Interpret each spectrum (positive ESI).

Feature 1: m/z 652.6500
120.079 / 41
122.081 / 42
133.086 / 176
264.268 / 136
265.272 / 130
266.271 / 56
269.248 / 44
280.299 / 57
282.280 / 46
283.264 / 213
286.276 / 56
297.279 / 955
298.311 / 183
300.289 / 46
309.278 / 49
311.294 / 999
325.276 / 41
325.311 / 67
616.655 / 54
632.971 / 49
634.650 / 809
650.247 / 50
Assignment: Tentative composition C42H84NO3+. The selected precursor is its M+2 isotope peak. Retention 1520 s.

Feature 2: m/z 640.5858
255.232 / 120 "C16H31O2+"
264.268 / 16
282.280 / 16
283.264 / 999 "C18H35O2+"
284.267 / 137
285.269 / 27
300.290 / 16
311.295 / 275 "C20H39O2+"
312.298 / 177
313.300 / 31
318.300 / 11
622.614 / 84
640.584 / 144 "C39H78NO5+ (precursor)"
Assignment: Tentative composition C39H78NO5+. Retention 1462 s.

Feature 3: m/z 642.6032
95.085 / 41 "C7H11+"
133.086 / 363
167.069 / 73
177.111 / 109
255.232 / 216 "C16H31O2+"
256.235 / 115
257.176 / 59
264.268 / 123 "C18H34N+"
283.263 / 999 "C18H35O2+"
284.267 / 884
285.210 / 38
285.270 / 308
292.300 / 181 "C20H38N+"
308.295 / 44 "C20H38NO+"
311.295 / 217 "C20H39O2+"
312.298 / 193
313.301 / 75
335.341 / 58
420.418 / 43
492.297 / 39
624.420 / 45
624.658 / 40
Assignment: Tentative composition C39H80NO5+. Retention 1508 s.

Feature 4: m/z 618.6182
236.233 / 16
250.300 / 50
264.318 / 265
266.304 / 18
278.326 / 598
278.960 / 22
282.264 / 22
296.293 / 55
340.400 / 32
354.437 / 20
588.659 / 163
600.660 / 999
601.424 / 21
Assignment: Ion formula C41H80NO2+; adduct and structure open. This scan alone may not settle the call. Much of the strong signal is not assigned to this ion. Retention 1487 s.

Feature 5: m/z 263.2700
104.992 / 46
132.138 / 999 "C7H18NO+ loss of C7H17NO"
146.154 / 24
245.227 / 11
Assignment: Tentative composition C14H35N2O2+. Retention 1490 s.

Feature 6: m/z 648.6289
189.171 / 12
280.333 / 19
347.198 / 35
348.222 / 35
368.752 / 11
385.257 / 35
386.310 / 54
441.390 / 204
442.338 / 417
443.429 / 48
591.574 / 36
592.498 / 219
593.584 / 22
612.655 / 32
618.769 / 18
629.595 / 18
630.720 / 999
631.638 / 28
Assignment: Tentative composition C42H82NO3+. Another ion of the same compound would help confirm this. Much of the strong signal is not assigned to this ion. Retention 1477 s.

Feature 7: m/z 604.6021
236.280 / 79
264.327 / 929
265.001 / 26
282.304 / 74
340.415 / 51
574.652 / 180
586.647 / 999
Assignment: Ion formula C40H78NO2+; adduct and structure open. This scan alone may not settle the call. Much of the strong signal is not assigned to this ion. Retention 1469 s.

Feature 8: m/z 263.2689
104.992 / 35
132.138 / 999 "C7H18NO+ loss of C7H17NO"
146.154 / 13
245.152 / 11
245.227 / 12
Assignment: Tentative composition C14H35N2O2+. Retention 1524 s.

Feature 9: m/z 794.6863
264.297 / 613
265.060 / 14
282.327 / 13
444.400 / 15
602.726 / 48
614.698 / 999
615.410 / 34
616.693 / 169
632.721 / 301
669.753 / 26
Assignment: Tentative composition C48H92NO7+. This scan alone may not settle the call. Retention 1464 s.

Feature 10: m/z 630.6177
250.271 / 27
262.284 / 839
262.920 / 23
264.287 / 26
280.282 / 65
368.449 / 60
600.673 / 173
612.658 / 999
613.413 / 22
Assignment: Ion formula C42H80NO2+; adduct and structure open. This scan alone may not settle the call. Much of the strong signal is not assigned to this ion. Retention 1477 s.

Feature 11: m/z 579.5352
95.085 / 377 "C7H11+"
97.101 / 148 "C7H13+"
99.080 / 9
109.101 / 287 "C8H13+"
111.117 / 82 "C8H15+"
123.117 / 163 "C9H15+"
125.132 / 23 "C9H17+"
137.133 / 92 "C10H17+"
139.149 / 5
151.148 / 31 "C11H19+"
165.164 / 21 "C12H21+"
179.180 / 12
193.194 / 6
221.227 / 25 "C16H29+"
239.237 / 132 "C16H31O+"
249.258 / 25 "C18H33+"
267.268 / 74 "C18H35O+"
427.328 / 6
579.535 / 999 "C37H71O4+ (precursor)"
Assignment: Tentative composition C37H71O4+. Retention 1456 s.

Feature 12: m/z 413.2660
123.132 / 13
171.081 / 44 "C12H11O+"
188.980 / 39
209.108 / 14
223.184 / 15
239.179 / 13
255.265 / 16
269.330 / 20
283.188 / 21
299.251 / 14
301.180 / 999 "C19H25O3+ loss of C5H13NaO"
313.175 / 190
325.311 / 17
339.320 / 14
353.325 / 35
355.230 / 15
367.417 / 20
377.165 / 17
385.394 / 13
394.336 / 32
395.334 / 115
396.423 / 22
Assignment: Tentative composition C24H38NaO4+. Likely class: Phenol esters. This scan alone may not settle the call. Retention 1522 s.

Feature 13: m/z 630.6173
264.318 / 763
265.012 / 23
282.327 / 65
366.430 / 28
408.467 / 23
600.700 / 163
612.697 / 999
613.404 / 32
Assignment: Ion formula C42H80NO2+; adduct and structure open. This scan alone may not settle the call. Much of the strong signal is not assigned to this ion. Retention 1466 s.

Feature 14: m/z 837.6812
146.982 / 109 "C2H5NaO4P+"
614.624 / 26
632.636 / 24
654.617 / 999
655.632 / 17
778.609 / 426 "C44H86NNaO6P+ loss of C3H9N"
837.683 / 33 "C47H95N2NaO6P+ (precursor)"
Assignment: Likely the lipid SM 42:1;O2 (C47H95N2O6P, [M+Na]+). Retention 1459 s.

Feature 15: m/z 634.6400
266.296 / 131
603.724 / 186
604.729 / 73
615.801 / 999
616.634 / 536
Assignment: Tentative composition C42H82NO2+. The selected precursor is its M+2 isotope peak. Retention 1517 s.

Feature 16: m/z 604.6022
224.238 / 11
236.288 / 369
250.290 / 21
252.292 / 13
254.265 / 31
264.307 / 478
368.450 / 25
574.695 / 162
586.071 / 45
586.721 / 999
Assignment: Ion formula C40H78NO2+; adduct and structure open. This scan alone may not settle the call. Much of the strong signal is not assigned to this ion. Retention 1478 s.

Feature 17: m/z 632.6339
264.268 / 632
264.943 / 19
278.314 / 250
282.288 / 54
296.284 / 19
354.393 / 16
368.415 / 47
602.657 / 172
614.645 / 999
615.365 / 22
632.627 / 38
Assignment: Tentative composition C42H82NO2+. This scan alone may not settle the call. Much of the strong signal is not assigned to this ion. Retention 1510 s.

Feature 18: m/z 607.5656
95.085 / 289 "C7H11+"
96.089 / 8
97.101 / 154 "C7H13+"
109.101 / 223 "C8H13+"
110.105 / 6
111.117 / 92 "C8H15+"
123.117 / 142 "C9H15+"
125.133 / 24 "C9H17+"
137.133 / 76 "C10H17+"
151.148 / 29 "C11H19+"
165.164 / 17 "C12H21+"
179.180 / 10
193.195 / 12 "C14H25+"
207.210 / 6
249.258 / 44 "C18H33+"
267.268 / 145 "C18H35O+"
268.272 / 11
268.299 / 10
340.359 / 8
495.265 / 8
590.623 / 8
607.566 / 999 "C39H75O4+ (precursor)"
Assignment: Ion formula C39H75O4+; adduct and structure open. Retention 1502 s.

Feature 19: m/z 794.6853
264.284 / 601
282.259 / 12
368.419 / 32
444.401 / 13
493.429 / 25
495.511 / 20
602.643 / 43
605.615 / 17
614.659 / 999 "C43H84N+ loss of C5H8O7"
616.683 / 162
632.694 / 320
647.702 / 57
648.734 / 41
668.758 / 48
669.715 / 704
670.701 / 292
734.653 / 16
735.601 / 14
775.858 / 12
776.830 / 43
777.706 / 12
794.677 / 111 "C48H92NO7+ (precursor)"
Assignment: Likely formula C48H93NO8 ([M+H-H2O]+, ion C48H92NO7+). This scan alone may not settle the call. Retention 1476 s.

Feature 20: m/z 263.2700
104.992 / 39
132.138 / 999 "C7H18NO+ loss of C7H17NO"
146.154 / 21
245.153 / 11
Assignment: Tentative composition C14H35N2O2+. Retention 1511 s.

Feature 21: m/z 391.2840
96.962 / 46
97.064 / 108 "C6H9O+"
113.060 / 59 "C6H9O2+"
133.872 / 53
149.023 / 999 "C8H5O3+"
150.027 / 481
172.973 / 44
277.876 / 58
294.277 / 47
363.818 / 55
374.321 / 49
379.327 / 46
Assignment: [M+H]+ of C24H38O4; a weak lead is Dioctyl Phthalate, CCCCCCCCOC(=O)c1ccccc1C(=O)OCCCCCCCC or something close to it. Retention 1523 s.
Candidates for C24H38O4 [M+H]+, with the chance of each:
- Dioctyl Phthalate, CCCCCCCCOC(=O)c1ccccc1C(=O)OCCCCCCCC (0.08)
- Diisooctyl phthalate, CC(C)CCCCCOC(=O)c1ccccc1C(=O)OCCCCCC(C)C (0.07)
- Di-n-2-propylpentylphthalate, CCCC(CCC)COC(=O)c1ccccc1C(=O)OCC(CCC)CCC (0.06)
- not listed (0.79)

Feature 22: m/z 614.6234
264.269 / 999 "C18H34N+"
265.272 / 125
368.390 / 22
392.390 / 11
614.625 / 158 "C42H80NO+ (precursor)"
Assignment: Likely formula C42H83NO3 ([M+H-2H2O]+, ion C42H80NO+). Retention 1518 s.

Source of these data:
Species: Homo sapiens
Instrument: LTQ Velos ETD
Preparation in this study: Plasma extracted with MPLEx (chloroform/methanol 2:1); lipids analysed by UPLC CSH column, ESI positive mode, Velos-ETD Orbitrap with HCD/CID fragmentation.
Method: LC-MS/MS lipidomics, positive mode
Material: blood plasma
Data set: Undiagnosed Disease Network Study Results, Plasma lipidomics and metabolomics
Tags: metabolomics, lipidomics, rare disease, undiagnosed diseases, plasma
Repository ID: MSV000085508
